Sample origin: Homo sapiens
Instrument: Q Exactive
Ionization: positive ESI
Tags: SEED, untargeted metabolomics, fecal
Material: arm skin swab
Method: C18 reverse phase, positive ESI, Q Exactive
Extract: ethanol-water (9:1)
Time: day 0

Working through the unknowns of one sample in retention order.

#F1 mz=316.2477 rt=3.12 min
"149.0601","100" (C9H9O2+); "105.0337","21" (C7H5O+); "93.0701","20" (C7H9+); "59.0497","18" (C3H7O+); "111.0806","17" (C7H11O+)
"150.0634","14"; "175.0972","14" (C8H15O4+); "95.0857","13" (C7H11+); "83.0858","12" (C6H11+); "125.0964","12" (C8H13O+)
"81.0702","10" (C6H9+); "107.0858","8" (C8H11+); "109.1015","8" (C8H13+); "109.0649","8" (C7H9O+)
-> The ion is C17H34NO4+. This scan alone may not settle the call. Confidence 0.95.

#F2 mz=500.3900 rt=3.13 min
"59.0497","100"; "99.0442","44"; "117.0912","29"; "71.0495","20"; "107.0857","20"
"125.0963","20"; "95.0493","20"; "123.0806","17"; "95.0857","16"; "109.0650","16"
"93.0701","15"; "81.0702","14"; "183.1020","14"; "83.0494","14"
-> By mass alone: 107.0857 C8H11+, 95.0857 C7H11+, 93.0701 C7H9+, 81.0702 C6H9+, 71.0495 C4H7O+, 59.0497 C3H7O+. Formula: undetermined. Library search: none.

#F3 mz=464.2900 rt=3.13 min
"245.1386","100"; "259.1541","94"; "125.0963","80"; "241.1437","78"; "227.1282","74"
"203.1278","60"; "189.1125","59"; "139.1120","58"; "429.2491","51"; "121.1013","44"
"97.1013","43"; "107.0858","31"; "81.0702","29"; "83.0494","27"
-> By mass alone: 121.1013 C9H13+, 107.0858 C8H11+, 97.1013 C7H13+, 81.0702 C6H9+. Formula: undetermined. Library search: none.

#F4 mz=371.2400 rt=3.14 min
"109.1013","100" (C8H13+); "125.0963","67" (C8H13O+); "67.0547","63" (C5H7+); "107.0857","51" (C8H11+); "99.0442","50" (C5H7O2+)
"97.1014","46" (C7H13+); "95.0856","45" (C7H11+); "59.0497","41" (C3H7O+); "81.0701","40" (C6H9+); "55.0548","35" (C4H7+)
"155.1071","34" (C9H15O2+); "93.0700","34" (C7H9+); "183.1019","32" (C10H15O3+); "371.2442","31" (C18H36NaO6+ precursor)
-> Tentative composition C18H36NaO6+. This ion alone may not settle the call. Confidence 0.57.

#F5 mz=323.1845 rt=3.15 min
"153.0913","100" (C9H13O2+); "149.0600","99" (C9H9O2+); "323.1834","97" (C18H27O5+ precursor); "69.0339","74" (C4H5O+); "97.0286","68" (C5H5O2+)
"99.0442","55" (C5H7O2+); "109.0649","55" (C7H9O+); "107.0856","42" (C8H11+); "125.0963","41" (C8H13O+); "95.0857","40" (C7H11+)
"81.0701","39" (C6H9+); "85.0650","39" (C5H9O+); "123.0807","38"; "93.0701","37" (C7H9+)
-> Tentative composition C18H27O5+. This scan alone may not settle the call. Confidence 0.89.

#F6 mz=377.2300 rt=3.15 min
"377.2311","100" (C22H33O5+ precursor); "149.0601","57" (C9H9O2+); "155.1068","43" (C9H15O2+); "95.0857","41" (C7H11+); "125.0964","41" (C8H13O+)
"107.0857","40" (C8H11+); "99.0442","33" (C5H7O2+); "81.0701","33" (C6H9+); "93.0701","31" (C7H9+); "119.0858","31" (C9H11+)
"109.1014","30" (C8H13+); "127.1120","28" (C8H15O+); "133.1013","28" (C10H13+); "123.0806","27"
-> Tentative composition C22H33O5+. This scan alone may not settle the call. Confidence 0.72.

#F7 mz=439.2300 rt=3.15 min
"439.2286","100" (C21H36NaO8+ precursor); "95.0857","23" (C7H11+); "125.0963","19" (C8H13O+); "227.1278","19" (C12H19O4+); "99.0442","17" (C5H7O2+)
"107.0857","16" (C8H11+); "149.0963","15" (C10H13O+); "163.1119","15" (C11H15O+); "81.0701","15" (C6H9+); "93.0700","14" (C7H9+)
"213.1121","13" (C11H17O4+); "83.0857","13" (C6H11+); "121.1015","12" (C9H13+); "111.0806","12" (C7H11O+)
-> C21H36NaO8+; most likely C21H36O8 as [M+Na]+. No structure assigned. This scan alone may not settle the call. Confidence 0.80.

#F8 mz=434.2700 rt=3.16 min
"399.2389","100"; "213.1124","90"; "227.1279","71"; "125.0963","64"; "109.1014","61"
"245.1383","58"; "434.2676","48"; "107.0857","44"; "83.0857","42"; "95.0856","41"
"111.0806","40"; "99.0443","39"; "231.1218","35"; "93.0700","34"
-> By mass alone: 109.1014 C8H13+, 107.0857 C8H11+, 95.0856 C7H11+, 93.0700 C7H9+, 83.0857 C6H11+. Formula: undetermined. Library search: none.

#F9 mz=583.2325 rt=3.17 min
"143.0858","100" (C11H11+); "583.2342","66" (C26H40NaO13+ precursor); "95.0493","58" (C6H7O+); "523.2151","49" (C24H36NaO11+ (C2H4O2 lost)); "201.1277","45" (C14H17O+)
"463.1946","42"; "117.0700","29" (C9H9+); "159.1171","26" (C12H15+); "403.1735","26" (C20H28NaO7+); "107.0857","25" (C8H11+)
"125.0964","24" (C8H13O+); "131.0858","24" (C10H11+); "109.0649","23" (C7H9O+); "99.0442","22" (C5H7O2+)
-> Tentative composition C26H40NaO13+. Confidence 0.74.

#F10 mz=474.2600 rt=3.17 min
"213.1123","100" (C11H17O4+); "227.1281","81" (C12H19O4+); "95.0857","66" (C7H11+); "59.0497","55" (C3H7O+); "439.2324","55"
"107.0857","52" (C8H11+); "99.0443","50" (C5H7O2+); "163.1120","46" (C11H15O+); "125.0964","46" (C8H13O+); "93.0700","46" (C7H9+)
"231.1228","44"; "133.1014","40" (C10H13+); "109.1014","40" (C8H13+); "123.0807","38"
-> Tentative composition C21H42NNaO7P+. This spectrum alone may not be enough to confirm it. Confidence 0.68.

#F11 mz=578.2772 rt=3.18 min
"201.1276","100" (C14H17O+); "143.0858","92" (C11H11+); "95.0492","75" (C6H7O+); "159.1171","33" (C12H15+); "183.1171","25" (C14H15+)
"117.0700","22" (C9H9+); "261.1485","20" (C16H21O3+); "131.0857","18" (C10H11+); "81.0701","16" (C6H9+); "202.1311","15"
"157.1015","13" (C12H13+); "155.0858","13" (C12H11+); "83.0494","12" (C5H7O+); "147.0805","11" (C10H11O+)
-> C26H44NO13+; most likely C26H40O13 as [M+NH4]+. No structure assigned. Confidence 0.88.

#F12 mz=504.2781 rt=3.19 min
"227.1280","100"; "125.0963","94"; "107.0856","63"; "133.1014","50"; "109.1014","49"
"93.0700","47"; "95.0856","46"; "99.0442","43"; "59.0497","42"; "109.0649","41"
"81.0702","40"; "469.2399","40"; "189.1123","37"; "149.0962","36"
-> Precursor loses H2O + NH3 to 469.2399. By mass alone: 133.1014 C10H13+, 109.1014 C8H13+, 107.0856 C8H11+, 95.0856 C7H11+, 93.0700 C7H9+, 81.0702 C6H9+, 59.0497 C3H7O+. Formula candidates: C28H42NO5S+ 0.31. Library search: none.

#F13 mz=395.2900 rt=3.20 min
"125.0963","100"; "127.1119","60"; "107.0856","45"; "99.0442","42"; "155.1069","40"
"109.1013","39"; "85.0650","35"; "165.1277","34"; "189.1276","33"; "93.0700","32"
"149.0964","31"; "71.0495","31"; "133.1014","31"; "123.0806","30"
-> By mass alone: 133.1014 C10H13+, 109.1013 C8H13+, 107.0856 C8H11+, 93.0700 C7H9+, 71.0495 C4H7O+. Formula: undetermined. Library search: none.

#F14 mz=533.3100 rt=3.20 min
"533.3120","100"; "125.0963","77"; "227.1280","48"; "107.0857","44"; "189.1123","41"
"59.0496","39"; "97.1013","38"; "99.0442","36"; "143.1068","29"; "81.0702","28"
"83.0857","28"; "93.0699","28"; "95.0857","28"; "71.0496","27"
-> By mass alone: 107.0857 C8H11+, 97.1013 C7H13+, 95.0857 C7H11+, 93.0699 C7H9+, 83.0857 C6H11+, 81.0702 C6H9+, 71.0496 C4H7O+, 59.0496 C3H7O+. Formula candidates: C30H45O8+ 0.37. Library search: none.

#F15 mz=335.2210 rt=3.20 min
"335.2206","100" (C18H32NaO4+ precursor); "125.0963","45" (C8H13O+); "95.0857","32" (C7H11+); "93.0700","32" (C7H9+); "107.0857","31" (C8H11+)
"99.0443","25" (C5H7O2+); "123.0807","24"; "81.0702","23" (C6H9+); "109.0649","23" (C7H9O+); "193.1212","22" (C10H18NaO2+)
"119.0856","21" (C9H11+); "85.0650","20" (C5H9O+); "95.0492","19" (C6H7O+); "111.0807","19" (C7H11O+)
-> Tentative composition C18H32NaO4+. Confidence 0.56.

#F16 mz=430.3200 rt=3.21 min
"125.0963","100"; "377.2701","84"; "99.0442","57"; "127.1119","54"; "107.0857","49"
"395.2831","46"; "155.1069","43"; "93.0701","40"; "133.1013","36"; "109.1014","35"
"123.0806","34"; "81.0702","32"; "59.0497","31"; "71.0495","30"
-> Precursor loses H2O + NH3 to 395.2831. By mass alone: 133.1013 C10H13+, 109.1014 C8H13+, 107.0857 C8H11+, 93.0701 C7H9+, 81.0702 C6H9+, 71.0495 C4H7O+, 59.0497 C3H7O+. Formula: undetermined. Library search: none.

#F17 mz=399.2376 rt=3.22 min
"109.1014","100" (C8H13+); "125.0963","81" (C8H13O+); "67.0546","73" (C5H7+); "97.1013","63" (C7H13+); "189.1124","48" (C9H17O4+)
"399.2416","44" (C21H35O7+ precursor); "99.0442","38" (C5H7O2+); "227.1280","37" (C12H19O4+); "107.0857","37" (C8H11+); "83.0858","29" (C6H11+)
"81.0701","26" (C6H9+); "95.0857","25" (C7H11+); "55.0548","23" (C4H7+); "93.0701","22" (C7H9+)
-> C21H35O7+; most likely C21H34O7 as [M+H]+. No structure assigned. Confidence 0.87.

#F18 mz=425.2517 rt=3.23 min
"425.2538","100" (C21H38NaO7+ precursor); "107.0857","34" (C8H11+); "99.0442","34" (C5H7O2+); "95.0857","34" (C7H11+); "125.0963","34" (C8H13O+)
"93.0700","29" (C7H9+); "109.0650","26" (C7H9O+); "135.0807","26" (C9H11O+); "81.0701","25" (C6H9+); "123.0806","25"
"163.1119","25" (C11H15O+); "83.0493","24" (C5H7O+); "127.1120","24" (C8H15O+); "111.0806","23" (C7H11O+)
-> C21H38NaO7+; most likely C21H38O7 as [M+Na]+. No structure assigned. This scan alone may not settle the call. Confidence 0.71.

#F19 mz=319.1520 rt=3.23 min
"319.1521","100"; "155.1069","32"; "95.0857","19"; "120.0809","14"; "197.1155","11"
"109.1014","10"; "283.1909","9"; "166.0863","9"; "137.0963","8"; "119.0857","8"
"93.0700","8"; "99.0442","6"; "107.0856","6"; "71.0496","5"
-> By mass alone: 120.0809 C8H10N+, 119.0857 C9H11+, 109.1014 C8H13+, 107.0856 C8H11+, 95.0857 C7H11+, 93.0700 C7H9+, 71.0496 C4H7O+. Commonly read as 120.0809 (phenylalanine immonium), though other structures fit. Formula: undetermined. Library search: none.

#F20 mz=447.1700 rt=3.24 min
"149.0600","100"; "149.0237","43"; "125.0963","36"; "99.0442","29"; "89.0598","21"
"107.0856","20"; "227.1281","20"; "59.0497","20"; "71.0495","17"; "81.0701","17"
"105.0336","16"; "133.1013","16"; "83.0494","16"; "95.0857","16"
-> By mass alone: 133.1013 C10H13+, 107.0856 C8H11+, 95.0857 C7H11+, 89.0598 C4H9O2+, 81.0701 C6H9+, 71.0495 C4H7O+, 59.0497 C3H7O+. Commonly read as 89.0598 (polyethylene glycol unit), though other structures fit. Formula: undetermined. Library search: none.

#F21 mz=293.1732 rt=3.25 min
"275.2003","100"; "149.0963","48" (C10H13O+); "93.0700","46" (C7H9+); "107.0857","41" (C8H11+); "293.1731","39" (C15H26NaO4+ precursor)
"153.0911","37" (C9H13O2+); "81.0702","36" (C6H9+); "95.0856","35" (C7H11+); "127.1119","34" (C8H15O+); "109.1013","32" (C8H13+)
"257.1900","27"; "119.0857","27" (C9H11+); "123.0806","27"; "147.1170","27" (C11H15+)
-> C15H26NaO4+; most likely C15H26O4 as [M+Na]+. No structure assigned. Confidence 0.75.

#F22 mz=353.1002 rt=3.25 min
"353.1003","100" (C18H18NaO6+ precursor); "93.0700","6" (C7H9+); "107.0857","3" (C8H11+); "95.0857","3" (C7H11+); "81.0701","3" (C6H9+)
"99.0441","3" (C5H7O2+); "123.0806","3"; "125.0963","3" (C8H13O+); "111.0806","2" (C7H11O+); "109.1013","2" (C8H13+)
"85.0650","2" (C5H9O+); "83.0495","2" (C5H7O+); "95.0493","2" (C6H7O+); "109.0649","2" (C7H9O+)
-> C18H18NaO6+; most likely C18H18O6 as [M+Na]+. No structure assigned. This scan alone may not settle the call. Confidence 0.71.

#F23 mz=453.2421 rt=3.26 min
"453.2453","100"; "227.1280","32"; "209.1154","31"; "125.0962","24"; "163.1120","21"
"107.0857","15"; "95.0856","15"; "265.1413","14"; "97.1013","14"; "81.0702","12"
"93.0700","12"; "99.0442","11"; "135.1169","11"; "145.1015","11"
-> By mass alone: 145.1015 C11H13+, 135.1169 C10H15+, 107.0857 C8H11+, 97.1013 C7H13+, 95.0856 C7H11+, 93.0700 C7H9+, 81.0702 C6H9+. Formula: undetermined. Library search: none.

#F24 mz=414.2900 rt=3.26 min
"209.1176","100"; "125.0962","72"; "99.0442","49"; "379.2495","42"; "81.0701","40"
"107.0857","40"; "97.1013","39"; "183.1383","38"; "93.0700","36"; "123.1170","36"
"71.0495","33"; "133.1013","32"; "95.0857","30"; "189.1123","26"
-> By mass alone: 133.1013 C10H13+, 123.1170 C9H15+, 107.0857 C8H11+, 97.1013 C7H13+, 95.0857 C7H11+, 93.0700 C7H9+, 81.0701 C6H9+. Formula: undetermined. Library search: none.

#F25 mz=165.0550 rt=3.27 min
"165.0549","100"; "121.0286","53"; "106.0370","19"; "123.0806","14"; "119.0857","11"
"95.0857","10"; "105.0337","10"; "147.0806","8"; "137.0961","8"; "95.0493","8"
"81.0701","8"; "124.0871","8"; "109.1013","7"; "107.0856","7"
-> Tentative composition C9H9O3+.

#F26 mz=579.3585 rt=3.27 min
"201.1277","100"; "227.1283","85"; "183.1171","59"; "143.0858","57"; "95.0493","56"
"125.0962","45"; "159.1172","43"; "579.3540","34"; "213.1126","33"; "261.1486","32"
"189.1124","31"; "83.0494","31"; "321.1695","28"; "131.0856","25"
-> Tentative composition C28H52NO11+. The selected precursor is its M+1 isotope peak. Confidence 0.59.

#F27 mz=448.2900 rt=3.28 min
"189.1124","100" (C9H17O4+); "245.1385","97" (C12H21O5+); "125.0963","84" (C8H13O+); "227.1281","77" (C12H19O4+); "243.1594","59" (C13H23O4+)
"243.1227","51" (C12H19O5+); "97.1013","47" (C7H13+); "123.1170","45" (C9H15+); "413.2542","41" (C22H37O7+ (H2O + NH3 lost)); "107.0857","35" (C8H11+)
"81.0701","34" (C6H9+); "187.1331","33" (C10H19O3+); "133.0650","29" (C9H9O+); "99.0442","27" (C5H7O2+)
-> Tentative composition C22H42NO8+.

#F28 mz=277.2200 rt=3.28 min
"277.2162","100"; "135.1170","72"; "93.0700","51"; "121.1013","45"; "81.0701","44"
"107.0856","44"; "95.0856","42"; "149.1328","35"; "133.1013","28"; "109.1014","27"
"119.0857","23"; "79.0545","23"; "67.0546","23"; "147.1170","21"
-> By mass alone: 67.0546 C5H7+. Formula candidates: C15H33O2S+ 0.22. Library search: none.

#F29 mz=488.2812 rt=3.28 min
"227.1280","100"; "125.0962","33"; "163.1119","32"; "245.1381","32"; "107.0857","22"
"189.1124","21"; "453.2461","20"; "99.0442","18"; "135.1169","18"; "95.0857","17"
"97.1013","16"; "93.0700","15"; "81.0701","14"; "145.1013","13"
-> Precursor loses H2O + NH3 to 453.2461. By mass alone: 145.1013 C11H13+, 135.1169 C10H15+, 107.0857 C8H11+, 97.1013 C7H13+, 95.0857 C7H11+, 93.0700 C7H9+, 81.0701 C6H9+. Formula: undetermined. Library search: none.
